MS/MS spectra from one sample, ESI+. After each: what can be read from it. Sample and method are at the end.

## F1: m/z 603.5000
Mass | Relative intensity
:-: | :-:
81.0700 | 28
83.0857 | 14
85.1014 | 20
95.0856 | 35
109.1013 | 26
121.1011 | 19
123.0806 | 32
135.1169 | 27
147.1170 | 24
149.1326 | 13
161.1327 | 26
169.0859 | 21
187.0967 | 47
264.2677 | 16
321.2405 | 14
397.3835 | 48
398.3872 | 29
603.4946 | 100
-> Tentative composition C38H67O5+. A better scan would help confirm this. Observed at 424 s.
Assigned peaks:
- 81.0700 = C6H9+
- 83.0857 = C6H11+
- 85.1014 = C6H13+
- 95.0856 = C7H11+
- 109.1013 = C8H13+
- 123.0806 = C8H11O+
- 147.1170 = C11H15+
- 149.1326 = C11H17+
- 161.1327 = C12H17+
- 169.0859 = C9H13O3+
- 187.0967 = C9H15O4+
- 321.2405 = C20H33O3+
- 397.3835 = C29H49+
- 603.4946 = precursor

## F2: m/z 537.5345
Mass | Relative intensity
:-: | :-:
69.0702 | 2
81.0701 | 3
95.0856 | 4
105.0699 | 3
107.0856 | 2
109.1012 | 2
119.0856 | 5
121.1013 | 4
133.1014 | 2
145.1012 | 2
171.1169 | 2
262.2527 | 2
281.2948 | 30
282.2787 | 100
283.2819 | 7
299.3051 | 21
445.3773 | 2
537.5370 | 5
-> [M+H]+ of C34H68N2O2; probably N-[2-(hexadecanoylamino)ethyl]hexadecanamide, CCCCCCCCCCCCCCCC(=O)NCCNC(=O)CCCCCCCCCCCCCCC or a near isomer. Observed at 426 s.
Assigned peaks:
- 95.0856 = C7H11+
- 119.0856 = C9H11+
- 281.2948 = C18H37N2+
- 282.2787 = C18H36NO+
- 299.3051 = C18H39N2O+
- 537.5370 = precursor
Candidates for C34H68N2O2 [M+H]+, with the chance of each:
- N-[2-(hexadecanoylamino)ethyl]hexadecanamide, CCCCCCCCCCCCCCCC(=O)NCCNC(=O)CCCCCCCCCCCCCCC, p=71%
- something else, p=29%

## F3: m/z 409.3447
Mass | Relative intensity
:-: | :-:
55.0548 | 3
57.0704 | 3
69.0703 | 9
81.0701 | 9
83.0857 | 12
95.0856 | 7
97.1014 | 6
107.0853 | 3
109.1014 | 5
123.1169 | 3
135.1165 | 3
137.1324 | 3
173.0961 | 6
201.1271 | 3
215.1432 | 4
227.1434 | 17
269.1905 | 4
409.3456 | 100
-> Composition C29H45O+; not identified further. A better scan would help confirm this. Observed at 426 s.
Assigned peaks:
- 55.0548 = C4H7+
- 57.0704 = C4H9+
- 69.0703 = C5H9+
- 81.0701 = C6H9+
- 83.0857 = C6H11+
- 95.0856 = C7H11+
- 97.1014 = C7H13+
- 107.0853 = C8H11+
- 109.1014 = C8H13+
- 123.1169 = C9H15+
- 137.1324 = C10H17+
- 173.0961 = C12H13O+
- 201.1271 = C14H17O+
- 215.1432 = C15H19O+
- 227.1434 = C16H19O+
- 269.1905 = C19H25O+
- 409.3456 = precursor
Candidates, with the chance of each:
- CCC(C=CC(C)C1CCC2C3CC(=O)C4=CC=CCC4(C)C3CCC12C)C(C)C as [M+H]+, p=7%
- CCC(C=CC(C)C1CCC2C3C(=O)C=C4C=CCCC4(C)C3CCC12C)C(C)C as [M+H]+, p=5%
- CCC(C=CC(C)C1CCC2C3C=CC4(OO)CC(O)CCC4(C)C3CCC12C)C(C)C as [M+H-2H2O]+, p=3%
- something else, p=85%

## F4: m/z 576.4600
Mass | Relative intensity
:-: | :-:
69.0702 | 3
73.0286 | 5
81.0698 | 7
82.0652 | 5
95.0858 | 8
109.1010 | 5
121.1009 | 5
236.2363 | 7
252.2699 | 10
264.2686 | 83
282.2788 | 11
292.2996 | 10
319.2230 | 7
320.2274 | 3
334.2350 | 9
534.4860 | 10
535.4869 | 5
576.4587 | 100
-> Tentatively CC(C)CCCCCCCCCCCC(=O)OC(CCCCCCCCCCC(C)C)CC(=O)NCC(=O)O or a related isomer (C33H63NO5, [M+Na]+). Another ion of the same compound would help confirm this. Observed at 426 s.
Assigned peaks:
- 73.0286 = C3H5O2+
- 81.0698 = C6H9+
- 82.0652 = C5H8N+
- 95.0858 = C7H11+
- 109.1010 = C8H13+
- 252.2699 = C17H34N+
- 264.2686 = C18H34N+
- 282.2788 = C18H36NO+
- 319.2230 = C18H32NaO3+
- 334.2350 = C18H33NNaO3+
- 576.4587 = precursor

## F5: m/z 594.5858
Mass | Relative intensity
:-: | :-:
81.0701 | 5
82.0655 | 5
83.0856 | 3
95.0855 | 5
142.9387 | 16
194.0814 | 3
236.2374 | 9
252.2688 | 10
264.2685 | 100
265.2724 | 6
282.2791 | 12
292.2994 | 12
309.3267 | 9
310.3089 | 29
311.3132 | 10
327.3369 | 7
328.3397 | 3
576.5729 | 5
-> Tentatively the lipid Cer 38:1;O2 (C38H75NO3, [M+H]+). A better scan would help confirm this. Observed at 427 s.
Assigned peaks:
- 81.0701 = C6H9+
- 82.0655 = C5H8N+
- 95.0855 = C7H11+
- 236.2374 = C16H30N+
- 252.2688 = C17H34N+
- 264.2685 = C18H34N+
- 282.2791 = C18H36NO+
- 292.2994 = C20H38N+
- 310.3089 = C20H40NO+
- 576.5729 = C38H74NO2+

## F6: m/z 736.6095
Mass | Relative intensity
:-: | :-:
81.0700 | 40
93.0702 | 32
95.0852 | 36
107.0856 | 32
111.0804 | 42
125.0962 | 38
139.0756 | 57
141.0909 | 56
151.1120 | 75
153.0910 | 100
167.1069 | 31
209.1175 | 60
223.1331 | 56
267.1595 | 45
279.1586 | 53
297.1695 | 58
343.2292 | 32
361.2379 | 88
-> Tentative formulas, best first: C44H82NO7+ (100% of fragment height). Top candidate: [M+H]+ of C44H81NO7. Assuming C44H82NO7+: peaks explained: 361.2379 C22H33O4+, 297.1695 C16H25O5+, 279.1586 C16H23O4+, 267.1595 C15H23O4+, 223.1331 C13H19O3+, 209.1175 C12H17O3+, 167.1069 C10H15O2+, 153.0910 C9H13O2+, 151.1120 C10H15O+, 141.0909 C8H13O2+, 139.0756 C8H11O2+, 125.0962 C8H13O+, 111.0804 C7H11O+, 107.0856 C8H11+, 95.0852 C7H11+, 93.0702 C7H9+, 81.0700 C6H9+. Observed at 427 s.

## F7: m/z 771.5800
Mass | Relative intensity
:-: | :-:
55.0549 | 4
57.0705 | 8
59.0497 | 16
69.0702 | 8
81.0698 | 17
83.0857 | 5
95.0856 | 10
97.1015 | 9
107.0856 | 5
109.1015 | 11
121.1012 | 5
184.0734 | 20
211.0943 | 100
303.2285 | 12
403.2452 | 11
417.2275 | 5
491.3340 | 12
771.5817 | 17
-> Small ions: 109.1015 C8H13+, 97.1015 C7H13+, 95.0856 C7H11+, 81.0698 C6H9+, 69.0702 C5H9+, 59.0497 C3H7O+, 57.0705 C4H9+. Observed at 427 s.

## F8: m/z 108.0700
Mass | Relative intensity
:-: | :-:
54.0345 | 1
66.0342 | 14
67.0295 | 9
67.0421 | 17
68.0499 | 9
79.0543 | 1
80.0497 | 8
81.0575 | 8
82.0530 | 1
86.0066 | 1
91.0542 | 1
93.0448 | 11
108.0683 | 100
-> Small ions: 93.0448 C5H5N2+, 80.0497 C5H6N+, 79.0543 C6H7+, 68.0499 C4H6N+, 67.0295 C3H3N2+, 66.0342 C4H4N+. Observed at 430 s.

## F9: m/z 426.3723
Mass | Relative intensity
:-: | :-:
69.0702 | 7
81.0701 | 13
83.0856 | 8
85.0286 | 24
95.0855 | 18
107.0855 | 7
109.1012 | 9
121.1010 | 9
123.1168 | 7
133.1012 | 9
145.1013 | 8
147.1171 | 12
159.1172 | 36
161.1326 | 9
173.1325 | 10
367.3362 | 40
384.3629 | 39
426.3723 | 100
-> Tentative composition C29H48NO+. A better scan would help confirm this. Observed at 431 s.
Assigned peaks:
- 69.0702 = C5H9+
- 81.0701 = C6H9+
- 83.0856 = C6H11+
- 95.0855 = C7H11+
- 107.0855 = C8H11+
- 109.1012 = C8H13+
- 123.1168 = C9H15+
- 145.1013 = C11H13+
- 147.1171 = C11H15+
- 159.1172 = C12H15+
- 161.1326 = C12H17+
- 173.1325 = C13H17+
- 367.3362 = C27H43+
- 384.3629 = C27H46N+
- 426.3723 = precursor

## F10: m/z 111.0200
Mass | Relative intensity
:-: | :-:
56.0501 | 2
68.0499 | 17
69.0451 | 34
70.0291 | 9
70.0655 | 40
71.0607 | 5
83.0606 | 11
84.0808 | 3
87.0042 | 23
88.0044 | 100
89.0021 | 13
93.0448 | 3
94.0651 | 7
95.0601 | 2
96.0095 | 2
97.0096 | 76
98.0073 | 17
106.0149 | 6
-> No confident match or formula. Observed at 432 s.

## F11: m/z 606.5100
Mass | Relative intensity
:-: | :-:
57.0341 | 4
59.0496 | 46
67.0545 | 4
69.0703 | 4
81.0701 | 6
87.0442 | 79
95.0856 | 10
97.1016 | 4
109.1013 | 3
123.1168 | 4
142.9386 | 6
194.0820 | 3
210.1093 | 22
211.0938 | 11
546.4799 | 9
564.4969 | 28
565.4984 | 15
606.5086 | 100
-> Small ions: 123.1168 C9H15+, 97.1016 C7H13+, 95.0856 C7H11+, 87.0442 C4H7O2+, 81.0701 C6H9+, 69.0703 C5H9+, 59.0496 C3H7O+, 57.0341 C3H5O+. Observed at 433 s.

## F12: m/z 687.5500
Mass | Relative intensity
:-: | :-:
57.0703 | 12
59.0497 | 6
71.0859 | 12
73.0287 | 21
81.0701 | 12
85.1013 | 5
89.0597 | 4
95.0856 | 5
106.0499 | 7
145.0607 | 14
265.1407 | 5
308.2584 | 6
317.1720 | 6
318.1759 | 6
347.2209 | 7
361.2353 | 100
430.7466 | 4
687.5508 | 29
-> Tentative composition C38H75N2O8+. Another ion of the same compound would help confirm this. Observed at 434 s.
Assigned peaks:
- 57.0703 = C4H9+
- 59.0497 = C3H7O+
- 71.0859 = C5H11+
- 73.0287 = C3H5O2+
- 81.0701 = C6H9+
- 85.1013 = C6H13+
- 95.0856 = C7H11+
- 106.0499 = C3H8NO3+
- 145.0607 = C5H9N2O3+
- 265.1407 = C10H21N2O6+
- 308.2584 = C19H34NO2+
- 317.1720 = C14H25N2O6+
- 347.2209 = C21H31O4+
- 687.5508 = precursor

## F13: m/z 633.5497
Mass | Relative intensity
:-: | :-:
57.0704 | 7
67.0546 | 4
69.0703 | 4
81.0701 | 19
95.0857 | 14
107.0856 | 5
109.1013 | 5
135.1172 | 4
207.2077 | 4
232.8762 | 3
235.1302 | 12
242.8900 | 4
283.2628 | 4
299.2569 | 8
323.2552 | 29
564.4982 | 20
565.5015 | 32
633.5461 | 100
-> Small ions: 109.1013 C8H13+, 107.0856 C8H11+, 95.0857 C7H11+, 81.0701 C6H9+, 69.0703 C5H9+, 67.0546 C5H7+, 57.0704 C4H9+. Observed at 434 s.

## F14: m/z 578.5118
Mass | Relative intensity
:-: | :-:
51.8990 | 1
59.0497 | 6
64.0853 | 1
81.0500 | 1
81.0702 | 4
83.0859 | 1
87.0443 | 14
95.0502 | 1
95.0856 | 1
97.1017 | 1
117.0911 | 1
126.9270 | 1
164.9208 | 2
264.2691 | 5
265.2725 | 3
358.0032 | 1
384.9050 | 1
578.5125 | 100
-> Tentatively the lipid Cer 34:0;O3 (C34H69NO4, [M+Na]+). Another ion of the same compound would help confirm this. Observed at 435 s.
Assigned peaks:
- 59.0497 = C3H7O+
- 81.0702 = C6H9+
- 83.0859 = C6H11+
- 87.0443 = C4H7O2+
- 95.0502 = C6H7O+
- 95.0856 = C7H11+
- 97.1017 = C7H13+
- 117.0911 = C6H13O2+
- 264.2691 = C18H34N+
- 578.5125 = precursor

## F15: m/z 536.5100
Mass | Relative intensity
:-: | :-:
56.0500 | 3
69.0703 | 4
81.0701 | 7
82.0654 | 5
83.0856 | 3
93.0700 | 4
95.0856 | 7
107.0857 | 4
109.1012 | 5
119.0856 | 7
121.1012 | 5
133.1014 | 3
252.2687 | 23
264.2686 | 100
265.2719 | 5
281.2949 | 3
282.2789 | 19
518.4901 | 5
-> Small ions: 119.0856 C9H11+, 95.0856 C7H11+, 81.0701 C6H9+. Observed at 436 s.

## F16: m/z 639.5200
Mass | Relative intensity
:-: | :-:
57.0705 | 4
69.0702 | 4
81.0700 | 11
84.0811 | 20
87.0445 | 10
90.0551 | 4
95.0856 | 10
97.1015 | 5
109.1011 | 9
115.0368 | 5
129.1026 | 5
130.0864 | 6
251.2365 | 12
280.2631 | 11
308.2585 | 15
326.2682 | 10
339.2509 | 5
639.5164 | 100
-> Small ions: 109.1011 C8H13+, 97.1015 C7H13+, 95.0856 C7H11+, 90.0551 C3H8NO2+, 87.0445 C4H7O2+, 84.0811 C5H10N+, 81.0700 C6H9+, 69.0702 C5H9+, 57.0705 C4H9+. Observed at 436 s.

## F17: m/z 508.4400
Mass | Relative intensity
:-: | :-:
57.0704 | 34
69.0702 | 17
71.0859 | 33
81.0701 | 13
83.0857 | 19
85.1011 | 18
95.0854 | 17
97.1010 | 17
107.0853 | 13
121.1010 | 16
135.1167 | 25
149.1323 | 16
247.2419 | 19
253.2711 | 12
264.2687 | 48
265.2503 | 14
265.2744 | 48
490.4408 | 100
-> Small ions: 149.1323 C11H17+, 107.0853 C8H11+, 97.1010 C7H13+, 95.0854 C7H11+, 85.1011 C6H13+, 83.0857 C6H11+, 81.0701 C6H9+, 71.0859 C5H11+, 69.0702 C5H9+, 57.0704 C4H9+. Observed at 436 s.

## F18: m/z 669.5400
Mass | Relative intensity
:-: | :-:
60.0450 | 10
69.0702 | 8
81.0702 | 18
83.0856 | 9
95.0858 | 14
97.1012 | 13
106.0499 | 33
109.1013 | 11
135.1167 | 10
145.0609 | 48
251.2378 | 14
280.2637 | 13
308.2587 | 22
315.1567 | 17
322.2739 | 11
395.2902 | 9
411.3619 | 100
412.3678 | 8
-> Composition C38H73N2O7+; not identified further. Observed at 437 s.
Assigned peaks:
- 60.0450 = C2H6NO+
- 69.0702 = C5H9+
- 81.0702 = C6H9+
- 83.0856 = C6H11+
- 95.0858 = C7H11+
- 97.1012 = C7H13+
- 106.0499 = C3H8NO3+
- 109.1013 = C8H13+
- 145.0609 = C5H9N2O3+
- 251.2378 = C17H31O+
- 280.2637 = C18H34NO+
- 308.2587 = C19H34NO2+
- 315.1567 = C14H23N2O6+
- 322.2739 = C20H36NO2+
- 395.2902 = C22H39N2O4+

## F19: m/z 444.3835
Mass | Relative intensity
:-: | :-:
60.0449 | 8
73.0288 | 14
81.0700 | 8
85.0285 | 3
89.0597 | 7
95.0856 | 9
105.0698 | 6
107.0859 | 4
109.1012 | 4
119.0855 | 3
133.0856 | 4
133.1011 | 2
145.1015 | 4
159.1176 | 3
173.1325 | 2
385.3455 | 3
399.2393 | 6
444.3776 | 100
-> Small ions: 173.1325 C13H17+, 159.1176 C12H15+, 145.1015 C11H13+, 119.0855 C9H11+, 109.1012 C8H13+, 107.0859 C8H11+, 105.0698 C8H9+, 95.0856 C7H11+, 89.0597 C4H9O2+, 85.0285 C4H5O2+, 81.0700 C6H9+, 73.0288 C3H5O2+, 60.0449 C2H6NO+. Observed at 437 s.

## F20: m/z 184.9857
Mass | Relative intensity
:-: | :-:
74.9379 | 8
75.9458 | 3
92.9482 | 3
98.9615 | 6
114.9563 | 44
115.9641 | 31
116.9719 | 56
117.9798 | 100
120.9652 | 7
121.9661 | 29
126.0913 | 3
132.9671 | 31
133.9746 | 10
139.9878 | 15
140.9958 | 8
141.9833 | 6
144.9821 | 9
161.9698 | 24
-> Likely inorganic or metal-containing ion. Observed at 438 s.

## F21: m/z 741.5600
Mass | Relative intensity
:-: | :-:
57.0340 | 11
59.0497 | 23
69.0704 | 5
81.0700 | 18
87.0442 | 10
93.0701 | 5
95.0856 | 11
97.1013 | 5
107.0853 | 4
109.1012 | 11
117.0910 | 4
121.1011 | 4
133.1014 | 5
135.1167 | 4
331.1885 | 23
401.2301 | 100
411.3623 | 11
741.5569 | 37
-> Small ions: 109.1012 C8H13+, 97.1013 C7H13+, 95.0856 C7H11+, 87.0442 C4H7O2+, 81.0700 C6H9+, 59.0497 C3H7O+, 57.0340 C3H5O+. Observed at 438 s.

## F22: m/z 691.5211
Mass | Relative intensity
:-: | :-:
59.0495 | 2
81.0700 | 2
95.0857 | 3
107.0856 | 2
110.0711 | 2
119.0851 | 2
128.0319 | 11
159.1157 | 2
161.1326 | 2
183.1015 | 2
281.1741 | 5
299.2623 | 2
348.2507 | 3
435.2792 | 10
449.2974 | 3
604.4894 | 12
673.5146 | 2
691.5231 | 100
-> Tentatively CCCCCCCCCCCCCCCCC(=O)OC(CCCCCCCC)CCCCCCC(=O)NCC(=O)NC(CO)C(=O)O or a related isomer (C38H72N2O7, [M+Na]+). Another ion of the same compound would help confirm this. Observed at 439 s.
Assigned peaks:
- 59.0495 = C3H7O+
- 81.0700 = C6H9+
- 95.0857 = C7H11+
- 107.0856 = C8H11+
- 119.0851 = C9H11+
- 128.0319 = C3H7NNaO3+
- 161.1326 = C12H17+
- 183.1015 = C10H15O3+
- 299.2623 = C21H33N+•
- 348.2507 = C19H35NNaO3+
- 449.2974 = C23H42N2NaO5+
- 604.4894 = C35H67NNaO5+
- 673.5146 = C38H70N2NaO6+
- 691.5231 = precursor

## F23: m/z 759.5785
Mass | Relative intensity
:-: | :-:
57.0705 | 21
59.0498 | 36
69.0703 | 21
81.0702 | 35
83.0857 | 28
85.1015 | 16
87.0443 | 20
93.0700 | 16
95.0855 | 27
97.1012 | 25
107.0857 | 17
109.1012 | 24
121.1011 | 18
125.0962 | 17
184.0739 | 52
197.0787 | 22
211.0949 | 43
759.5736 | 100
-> Small ions: 109.1012 C8H13+, 107.0857 C8H11+, 97.1012 C7H13+, 95.0855 C7H11+, 93.0700 C7H9+, 87.0443 C4H7O2+, 85.1015 C6H13+, 83.0857 C6H11+, 81.0702 C6H9+, 69.0703 C5H9+, 59.0498 C3H7O+, 57.0705 C4H9+. Observed at 440 s.

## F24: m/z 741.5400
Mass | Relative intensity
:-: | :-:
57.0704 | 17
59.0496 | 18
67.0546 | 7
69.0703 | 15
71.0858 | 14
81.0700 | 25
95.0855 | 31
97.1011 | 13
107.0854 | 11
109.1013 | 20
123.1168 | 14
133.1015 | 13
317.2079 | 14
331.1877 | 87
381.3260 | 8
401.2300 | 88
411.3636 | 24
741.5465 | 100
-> Small ions: 123.1168 C9H15+, 109.1013 C8H13+, 107.0854 C8H11+, 97.1011 C7H13+, 95.0855 C7H11+, 81.0700 C6H9+, 71.0858 C5H11+, 69.0703 C5H9+, 67.0546 C5H7+, 59.0496 C3H7O+, 57.0704 C4H9+. Observed at 441 s.

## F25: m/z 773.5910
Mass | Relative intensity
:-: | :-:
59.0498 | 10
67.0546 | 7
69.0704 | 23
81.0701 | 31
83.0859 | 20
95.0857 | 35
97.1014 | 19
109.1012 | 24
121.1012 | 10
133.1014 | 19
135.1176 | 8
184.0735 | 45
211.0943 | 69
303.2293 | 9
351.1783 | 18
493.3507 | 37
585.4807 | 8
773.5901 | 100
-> Small ions: 109.1012 C8H13+, 97.1014 C7H13+, 95.0857 C7H11+, 83.0859 C6H11+, 81.0701 C6H9+, 69.0704 C5H9+, 67.0546 C5H7+, 59.0498 C3H7O+. Observed at 442 s.

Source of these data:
Organism: Homo sapiens
Mass spectrometer: Q Exactive
Study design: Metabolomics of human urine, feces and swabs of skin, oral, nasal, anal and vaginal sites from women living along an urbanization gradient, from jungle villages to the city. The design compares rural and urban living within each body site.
Sample: material: feces; extract: ethanol-water (9:1); method: C18 positive ESI, Q Exactive; clinical group: healthy
Project: Amerindians UrbanizationGradient
